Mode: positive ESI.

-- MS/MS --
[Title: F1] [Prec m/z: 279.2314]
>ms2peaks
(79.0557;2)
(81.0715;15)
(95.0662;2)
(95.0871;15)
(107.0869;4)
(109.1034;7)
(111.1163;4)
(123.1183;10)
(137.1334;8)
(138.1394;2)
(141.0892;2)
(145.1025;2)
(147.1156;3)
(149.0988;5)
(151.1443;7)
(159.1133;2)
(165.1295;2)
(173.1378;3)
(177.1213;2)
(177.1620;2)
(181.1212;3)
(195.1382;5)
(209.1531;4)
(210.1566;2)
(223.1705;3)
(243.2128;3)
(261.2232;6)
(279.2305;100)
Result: Composition C18H31O2+; not identified further. This scan alone may not settle the call. It comes off at 5.5 min.

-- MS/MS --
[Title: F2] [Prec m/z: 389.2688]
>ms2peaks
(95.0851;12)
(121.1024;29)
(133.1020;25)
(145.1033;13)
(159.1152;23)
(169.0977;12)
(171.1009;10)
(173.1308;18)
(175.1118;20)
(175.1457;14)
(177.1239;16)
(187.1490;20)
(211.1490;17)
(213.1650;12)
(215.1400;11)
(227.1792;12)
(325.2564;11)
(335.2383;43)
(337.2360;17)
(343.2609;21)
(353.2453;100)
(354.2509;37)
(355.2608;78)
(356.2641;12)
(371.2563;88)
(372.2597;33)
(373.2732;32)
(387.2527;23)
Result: Mass differences fit 3 H2O to 335.2383. By mass alone: 133.1020 C10H13+, 95.0851 C7H11+. It comes off at 5.5 min.

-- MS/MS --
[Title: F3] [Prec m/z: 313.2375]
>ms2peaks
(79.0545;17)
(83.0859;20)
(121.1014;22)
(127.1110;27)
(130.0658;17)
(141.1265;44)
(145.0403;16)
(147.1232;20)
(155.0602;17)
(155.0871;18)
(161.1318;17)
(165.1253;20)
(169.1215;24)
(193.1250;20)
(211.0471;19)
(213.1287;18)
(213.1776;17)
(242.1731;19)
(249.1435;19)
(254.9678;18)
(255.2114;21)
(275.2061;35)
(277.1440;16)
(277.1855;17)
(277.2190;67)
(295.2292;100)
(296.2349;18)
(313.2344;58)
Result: By mass alone: 130.0658 C9H8N+, 121.1014 C9H13+, 83.0859 C6H11+, 79.0545 C6H7+. It comes off at 5.5 min.

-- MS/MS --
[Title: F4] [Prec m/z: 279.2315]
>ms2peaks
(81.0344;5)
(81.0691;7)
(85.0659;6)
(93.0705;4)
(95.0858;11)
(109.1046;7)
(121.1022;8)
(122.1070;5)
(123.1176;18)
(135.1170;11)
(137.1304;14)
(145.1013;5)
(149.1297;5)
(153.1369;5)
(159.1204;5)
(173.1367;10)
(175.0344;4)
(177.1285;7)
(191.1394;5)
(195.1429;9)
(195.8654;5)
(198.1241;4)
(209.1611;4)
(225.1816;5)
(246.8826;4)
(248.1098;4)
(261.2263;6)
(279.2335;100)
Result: Composition C18H31O2+; not identified further. It comes off at 5.5 min.

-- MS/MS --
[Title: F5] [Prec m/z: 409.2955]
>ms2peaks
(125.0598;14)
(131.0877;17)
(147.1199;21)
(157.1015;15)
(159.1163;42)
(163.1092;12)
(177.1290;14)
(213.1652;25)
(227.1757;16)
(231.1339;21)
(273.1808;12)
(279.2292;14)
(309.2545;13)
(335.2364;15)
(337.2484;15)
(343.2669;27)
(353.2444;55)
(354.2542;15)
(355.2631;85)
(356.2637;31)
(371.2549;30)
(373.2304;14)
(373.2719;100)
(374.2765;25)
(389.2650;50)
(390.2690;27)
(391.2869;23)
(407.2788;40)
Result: Composition C24H41O5+; not identified further. This scan alone may not settle the call. It comes off at 5.6 min.

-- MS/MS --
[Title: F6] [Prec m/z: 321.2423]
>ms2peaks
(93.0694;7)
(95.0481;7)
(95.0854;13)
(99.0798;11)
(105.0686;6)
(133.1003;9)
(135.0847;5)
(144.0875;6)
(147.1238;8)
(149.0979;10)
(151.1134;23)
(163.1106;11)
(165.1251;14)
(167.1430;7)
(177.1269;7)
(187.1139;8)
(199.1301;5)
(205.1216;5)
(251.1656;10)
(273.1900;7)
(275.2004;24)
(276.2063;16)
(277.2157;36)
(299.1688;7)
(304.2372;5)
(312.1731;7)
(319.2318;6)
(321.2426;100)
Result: Composition C20H33O3+; not identified further. It comes off at 5.6 min.

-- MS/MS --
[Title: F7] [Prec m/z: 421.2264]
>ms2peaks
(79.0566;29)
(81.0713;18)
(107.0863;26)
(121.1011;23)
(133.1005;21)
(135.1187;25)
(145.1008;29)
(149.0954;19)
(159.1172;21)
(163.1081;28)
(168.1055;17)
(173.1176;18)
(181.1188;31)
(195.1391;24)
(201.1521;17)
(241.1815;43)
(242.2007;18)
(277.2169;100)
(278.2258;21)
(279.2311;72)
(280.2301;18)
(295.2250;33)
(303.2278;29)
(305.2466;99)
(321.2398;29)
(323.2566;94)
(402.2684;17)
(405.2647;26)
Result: Tentative composition C20H37O7S+. This scan alone may not settle the call. It comes off at 5.6 min.

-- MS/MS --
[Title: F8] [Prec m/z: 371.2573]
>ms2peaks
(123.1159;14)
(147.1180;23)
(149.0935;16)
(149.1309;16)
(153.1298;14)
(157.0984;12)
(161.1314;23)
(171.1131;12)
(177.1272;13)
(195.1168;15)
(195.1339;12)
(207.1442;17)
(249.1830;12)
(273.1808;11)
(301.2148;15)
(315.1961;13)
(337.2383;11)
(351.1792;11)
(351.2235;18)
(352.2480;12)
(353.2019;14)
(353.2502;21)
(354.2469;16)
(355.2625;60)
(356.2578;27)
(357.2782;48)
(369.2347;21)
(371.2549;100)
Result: Mass differences fit C4H8 to 315.1961. It comes off at 5.6 min.

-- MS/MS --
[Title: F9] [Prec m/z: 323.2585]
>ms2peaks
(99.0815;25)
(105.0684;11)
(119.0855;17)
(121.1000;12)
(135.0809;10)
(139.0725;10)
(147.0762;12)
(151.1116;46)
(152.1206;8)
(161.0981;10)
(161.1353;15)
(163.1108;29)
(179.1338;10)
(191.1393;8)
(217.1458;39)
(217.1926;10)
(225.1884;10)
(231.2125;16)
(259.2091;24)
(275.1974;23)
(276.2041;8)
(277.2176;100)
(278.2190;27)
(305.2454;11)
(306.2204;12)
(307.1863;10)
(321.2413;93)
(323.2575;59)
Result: Composition C20H35O3+; not identified further. It comes off at 5.6 min.

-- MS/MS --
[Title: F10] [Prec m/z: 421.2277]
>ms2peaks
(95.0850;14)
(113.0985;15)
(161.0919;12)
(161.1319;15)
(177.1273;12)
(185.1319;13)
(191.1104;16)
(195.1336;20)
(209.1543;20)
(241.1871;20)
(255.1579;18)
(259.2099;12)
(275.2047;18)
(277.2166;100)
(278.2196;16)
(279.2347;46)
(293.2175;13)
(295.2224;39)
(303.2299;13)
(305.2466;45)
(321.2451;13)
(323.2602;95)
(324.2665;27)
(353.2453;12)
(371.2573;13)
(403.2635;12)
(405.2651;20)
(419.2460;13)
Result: Tentative composition C20H37O7S+. This scan alone may not settle the call. It comes off at 5.6 min.

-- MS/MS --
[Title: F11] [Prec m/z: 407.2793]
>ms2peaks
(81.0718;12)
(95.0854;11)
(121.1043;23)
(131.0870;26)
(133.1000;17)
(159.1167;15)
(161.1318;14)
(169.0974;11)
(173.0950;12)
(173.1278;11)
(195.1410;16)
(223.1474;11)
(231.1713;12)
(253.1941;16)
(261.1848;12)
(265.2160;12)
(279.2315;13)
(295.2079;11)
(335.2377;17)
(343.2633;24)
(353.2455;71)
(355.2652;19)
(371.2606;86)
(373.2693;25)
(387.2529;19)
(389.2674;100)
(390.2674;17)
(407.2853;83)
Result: Mass differences fit CH2O2 + H2O to 343.2633. By mass alone: 169.0974 C8H13N2O2+, 161.1318 C12H17+, 159.1167 C12H15+, 95.0854 C7H11+. It comes off at 5.6 min.

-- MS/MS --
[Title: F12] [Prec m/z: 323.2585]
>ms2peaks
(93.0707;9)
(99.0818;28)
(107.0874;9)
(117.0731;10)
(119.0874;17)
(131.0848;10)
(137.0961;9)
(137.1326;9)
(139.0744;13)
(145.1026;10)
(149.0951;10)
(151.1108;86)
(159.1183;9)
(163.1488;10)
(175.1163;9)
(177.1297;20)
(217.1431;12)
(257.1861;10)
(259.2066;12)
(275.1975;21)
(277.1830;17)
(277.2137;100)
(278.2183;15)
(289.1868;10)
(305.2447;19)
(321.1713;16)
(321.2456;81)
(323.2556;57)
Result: By mass alone: 163.1488 C12H19+, 137.1326 C10H17+, 93.0707 C7H9+. It comes off at 5.6 min.

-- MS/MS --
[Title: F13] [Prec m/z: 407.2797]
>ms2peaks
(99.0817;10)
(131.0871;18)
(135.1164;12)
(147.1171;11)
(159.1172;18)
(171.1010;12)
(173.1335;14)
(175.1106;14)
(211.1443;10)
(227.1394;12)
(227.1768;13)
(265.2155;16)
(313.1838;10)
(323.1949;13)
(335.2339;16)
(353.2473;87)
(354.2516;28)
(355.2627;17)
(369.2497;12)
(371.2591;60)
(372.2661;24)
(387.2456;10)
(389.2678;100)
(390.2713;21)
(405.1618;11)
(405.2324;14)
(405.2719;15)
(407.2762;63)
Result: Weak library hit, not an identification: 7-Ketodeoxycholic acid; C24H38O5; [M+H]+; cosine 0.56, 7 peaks. Candidate ion formulas, none certain: C24H39O5+, score 0.95. If C24H39O5+: main product ions: 389.2678 C24H37O4+, 371.2591 C24H35O3+, 353.2473 C24H33O2+, 265.2155 C17H29O2+, 173.1335 C13H17+, 171.1010 C9H15O3+, 159.1172 C12H15+, 147.1171 C11H15+, 135.1164 C10H15+. Mass differences fit 2 H2O to 371.2591, 3 H2O to 353.2473. It comes off at 5.6 min.

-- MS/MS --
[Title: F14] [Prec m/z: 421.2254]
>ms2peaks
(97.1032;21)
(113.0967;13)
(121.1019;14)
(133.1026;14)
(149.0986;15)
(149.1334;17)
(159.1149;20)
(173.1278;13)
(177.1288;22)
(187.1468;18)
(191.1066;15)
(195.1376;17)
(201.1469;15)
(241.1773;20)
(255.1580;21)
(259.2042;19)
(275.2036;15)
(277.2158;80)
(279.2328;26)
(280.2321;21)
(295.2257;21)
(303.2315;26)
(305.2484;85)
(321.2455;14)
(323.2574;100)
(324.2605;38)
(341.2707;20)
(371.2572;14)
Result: Tentative composition C20H37O7S+. It comes off at 5.6 min.

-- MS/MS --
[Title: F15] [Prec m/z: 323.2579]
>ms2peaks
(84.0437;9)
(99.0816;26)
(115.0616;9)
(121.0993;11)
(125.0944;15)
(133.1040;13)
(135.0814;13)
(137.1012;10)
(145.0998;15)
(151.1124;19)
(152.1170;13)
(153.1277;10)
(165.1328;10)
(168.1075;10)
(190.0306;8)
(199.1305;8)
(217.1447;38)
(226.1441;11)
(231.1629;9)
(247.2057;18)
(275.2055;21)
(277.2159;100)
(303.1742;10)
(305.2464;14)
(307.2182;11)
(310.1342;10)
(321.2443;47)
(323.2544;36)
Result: Composition C20H35O3+; not identified further. It comes off at 5.6 min.

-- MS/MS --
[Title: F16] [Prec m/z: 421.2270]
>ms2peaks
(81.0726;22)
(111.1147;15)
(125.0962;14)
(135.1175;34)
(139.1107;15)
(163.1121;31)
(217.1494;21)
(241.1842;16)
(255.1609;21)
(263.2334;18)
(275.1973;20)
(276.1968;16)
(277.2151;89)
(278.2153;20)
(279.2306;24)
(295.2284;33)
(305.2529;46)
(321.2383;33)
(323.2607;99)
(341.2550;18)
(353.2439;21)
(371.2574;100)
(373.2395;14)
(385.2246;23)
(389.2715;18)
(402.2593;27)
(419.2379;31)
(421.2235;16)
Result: Tentative composition C20H37O7S+. This scan alone may not settle the call. It comes off at 5.6 min.

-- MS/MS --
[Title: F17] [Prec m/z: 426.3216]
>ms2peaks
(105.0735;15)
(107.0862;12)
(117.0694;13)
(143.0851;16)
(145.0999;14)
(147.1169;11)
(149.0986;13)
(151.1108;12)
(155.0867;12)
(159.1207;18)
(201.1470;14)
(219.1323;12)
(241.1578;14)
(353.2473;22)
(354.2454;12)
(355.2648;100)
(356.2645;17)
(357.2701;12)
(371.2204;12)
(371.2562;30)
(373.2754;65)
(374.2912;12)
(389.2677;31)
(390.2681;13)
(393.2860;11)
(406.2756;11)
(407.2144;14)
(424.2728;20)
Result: Likely cholic acid, CC(CCC(=O)O)C1CCC2C3C(O)CC4CC(O)CCC4(C)C3CC(O)C12C or a close isomer (C24H40O5, [M+NH4]+). It comes off at 5.8 min.

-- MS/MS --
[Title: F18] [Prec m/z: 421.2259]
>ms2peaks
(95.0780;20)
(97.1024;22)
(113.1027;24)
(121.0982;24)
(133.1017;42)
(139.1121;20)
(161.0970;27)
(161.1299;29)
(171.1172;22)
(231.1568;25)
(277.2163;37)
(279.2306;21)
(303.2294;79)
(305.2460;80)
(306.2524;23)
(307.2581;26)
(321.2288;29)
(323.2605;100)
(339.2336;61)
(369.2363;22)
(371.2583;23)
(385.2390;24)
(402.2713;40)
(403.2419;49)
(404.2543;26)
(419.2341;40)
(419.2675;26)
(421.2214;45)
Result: Tentative composition C20H37O7S+. This scan alone may not settle the call. It comes off at 5.8 min.

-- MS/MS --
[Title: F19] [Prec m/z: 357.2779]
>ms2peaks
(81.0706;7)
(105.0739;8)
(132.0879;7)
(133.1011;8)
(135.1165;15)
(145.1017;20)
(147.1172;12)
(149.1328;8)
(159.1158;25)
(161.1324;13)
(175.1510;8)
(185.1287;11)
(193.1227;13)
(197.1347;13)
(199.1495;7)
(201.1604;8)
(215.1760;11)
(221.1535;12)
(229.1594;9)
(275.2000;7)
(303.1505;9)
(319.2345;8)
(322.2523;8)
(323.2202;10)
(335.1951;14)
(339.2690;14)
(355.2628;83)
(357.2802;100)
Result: Composition C24H37O2+; not identified further. It comes off at 5.8 min.

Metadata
Source: Mus musculus
Acquired on: maXis
Preparation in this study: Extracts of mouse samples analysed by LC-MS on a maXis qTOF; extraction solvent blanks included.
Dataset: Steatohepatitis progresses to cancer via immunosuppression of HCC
